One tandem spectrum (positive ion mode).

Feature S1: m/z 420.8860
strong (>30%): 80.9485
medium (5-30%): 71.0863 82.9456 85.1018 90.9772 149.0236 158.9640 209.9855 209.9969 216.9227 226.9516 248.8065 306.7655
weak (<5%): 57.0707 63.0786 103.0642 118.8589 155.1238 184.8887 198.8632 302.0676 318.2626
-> Reads as inorganic or metal-containing ion. Confidence 0.65. Retention 54 s.

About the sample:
Acquired on: Q Exactive HF-X
Run type: blank
Method: positive mode, MS2, Q Exactive HF-X
Data set: DOM Interlab-LCMS 2021 - lab 18
Tags: DOM, Interlab LCMS
